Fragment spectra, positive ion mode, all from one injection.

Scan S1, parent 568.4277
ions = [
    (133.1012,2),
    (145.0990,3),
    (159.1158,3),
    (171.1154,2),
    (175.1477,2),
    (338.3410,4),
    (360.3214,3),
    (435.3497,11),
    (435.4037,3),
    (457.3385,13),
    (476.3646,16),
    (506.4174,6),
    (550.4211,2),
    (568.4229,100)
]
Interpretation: Fragments with one fitting formula: 133.1012 C10H13+. Eluted at 4.5 min.

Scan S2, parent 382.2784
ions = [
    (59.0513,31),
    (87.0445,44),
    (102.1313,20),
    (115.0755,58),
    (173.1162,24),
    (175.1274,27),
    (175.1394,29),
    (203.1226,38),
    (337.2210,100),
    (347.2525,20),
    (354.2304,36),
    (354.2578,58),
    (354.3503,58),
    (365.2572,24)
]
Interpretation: Neutral losses: C2H7N to 337.2210. Fragments with one fitting formula: 115.0755 C6H11O2+, 87.0445 C4H7O2+. Eluted at 4.6 min.

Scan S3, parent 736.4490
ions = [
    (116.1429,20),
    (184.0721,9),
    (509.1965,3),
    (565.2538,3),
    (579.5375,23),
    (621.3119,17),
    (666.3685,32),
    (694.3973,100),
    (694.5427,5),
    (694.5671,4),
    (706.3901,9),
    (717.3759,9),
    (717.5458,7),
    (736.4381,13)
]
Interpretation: Neutral losses: C3H6 to 694.3973. Fragments with one fitting formula: 116.1429 C7H18N+. Formula candidates: C36H66NO14+ (54% of fragment height). Eluted at 4.7 min.

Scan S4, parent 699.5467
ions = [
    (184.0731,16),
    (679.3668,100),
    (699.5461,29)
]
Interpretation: Best ion formula, uncertain: C39H76N2O6P+. Much of the strong signal is not assigned to this ion. Eluted at 4.7 min.

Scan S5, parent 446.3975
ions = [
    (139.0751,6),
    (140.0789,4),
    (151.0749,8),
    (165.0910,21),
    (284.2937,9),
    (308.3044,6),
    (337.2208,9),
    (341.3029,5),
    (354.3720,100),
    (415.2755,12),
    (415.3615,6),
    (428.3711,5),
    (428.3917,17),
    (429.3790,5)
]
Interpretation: Formula candidates: C29H52NO2+ (43% of fragment height). Eluted at 5.0 min.

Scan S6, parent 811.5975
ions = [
    (184.0730,20,"C5H15NO4P+"),
    (677.5531,4),
    (681.5554,3),
    (728.5217,17,"C40H75NO8P+ (C5H9N lost)"),
    (753.5254,3),
    (784.5883,100,"C44H83NO8P+ (HCN lost)"),
    (793.5977,5),
    (802.5959,69),
    (811.6033,15,"C45H84N2O8P+ (precursor)")
]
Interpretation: Likely formula C45H80NO8P ([M+NH4]+, ion C45H84N2O8P+). Eluted at 5.1 min.

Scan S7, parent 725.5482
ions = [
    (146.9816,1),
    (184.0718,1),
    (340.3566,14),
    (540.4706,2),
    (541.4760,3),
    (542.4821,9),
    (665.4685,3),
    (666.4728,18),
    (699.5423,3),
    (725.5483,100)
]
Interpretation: A weak lead: SM 34:2;O2, C39H77N2O6P, [M+Na]+. The selected precursor is its M+2 isotope peak. Eluted at 5.2 min.

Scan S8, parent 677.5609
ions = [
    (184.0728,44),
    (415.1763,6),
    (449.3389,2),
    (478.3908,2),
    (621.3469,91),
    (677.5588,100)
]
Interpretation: Best ion formula, uncertain: C37H78N2O6P+. Eluted at 5.3 min.

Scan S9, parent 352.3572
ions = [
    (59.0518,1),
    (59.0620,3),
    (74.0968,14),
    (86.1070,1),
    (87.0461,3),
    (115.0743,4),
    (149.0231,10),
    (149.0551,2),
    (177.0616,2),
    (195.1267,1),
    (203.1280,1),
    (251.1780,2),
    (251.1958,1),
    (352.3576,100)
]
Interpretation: Best ion formula, uncertain: C23H46NO+. Eluted at 5.4 min.

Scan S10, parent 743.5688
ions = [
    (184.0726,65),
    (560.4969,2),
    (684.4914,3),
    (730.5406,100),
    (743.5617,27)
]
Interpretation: Best ion formula, uncertain: C39H81N2NaO7P+. Another ion of the same compound would help confirm this. Much of the strong signal is not assigned to this ion. Eluted at 5.5 min.

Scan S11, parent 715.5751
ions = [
    (184.0728,39,"C5H15NO4P+"),
    (609.3821,16),
    (697.5648,1),
    (715.5752,100,"C40H80N2O6P+ (precursor)")
]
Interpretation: Likely the lipid SM 35:2;O2 (C40H79N2O6P, [M+H]+). Eluted at 5.6 min.

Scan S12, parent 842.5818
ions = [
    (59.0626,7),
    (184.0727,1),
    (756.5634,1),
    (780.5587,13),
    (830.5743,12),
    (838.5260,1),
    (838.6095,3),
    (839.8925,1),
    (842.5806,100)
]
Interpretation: Best ion formula, uncertain: C50H76N5O6+. Another ion of the same compound would help confirm this. Eluted at 5.6 min.

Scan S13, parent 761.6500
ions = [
    (184.0733,26,"C5H15NO4P+"),
    (703.5765,100,"C39H80N2O6P+ (C4H10 lost)"),
    (707.5862,8)
]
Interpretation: Likely the lipid SM 38:0;O2 (C43H89N2O6P, [M+H]+). Eluted at 5.8 min.

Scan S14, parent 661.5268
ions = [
    (59.0668,2),
    (185.0744,3),
    (264.2667,16,"C18H34N+"),
    (280.2625,7,"C18H34NO+"),
    (383.1479,3),
    (405.7490,2),
    (502.4938,39),
    (520.5095,96,"C34H66NO2+"),
    (643.4941,5),
    (643.5231,2),
    (643.5421,4),
    (661.5273,100,"C36H74N2O6P+ (precursor)")
]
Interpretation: Likely the lipid PE-Cer 34:1;O2 (C36H73N2O6P, [M+H]+). Eluted at 5.9 min.

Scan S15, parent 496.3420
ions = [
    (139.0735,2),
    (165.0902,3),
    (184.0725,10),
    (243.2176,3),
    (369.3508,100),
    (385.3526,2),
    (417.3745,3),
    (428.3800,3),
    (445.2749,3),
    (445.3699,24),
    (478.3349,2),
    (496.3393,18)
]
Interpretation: Best ion formula, uncertain: C31H46NO4+. This spectrum alone may not be enough to confirm it. Eluted at 6.0 min.

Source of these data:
Method: QTOF positive mode
Run type: pooled QC
Dataset: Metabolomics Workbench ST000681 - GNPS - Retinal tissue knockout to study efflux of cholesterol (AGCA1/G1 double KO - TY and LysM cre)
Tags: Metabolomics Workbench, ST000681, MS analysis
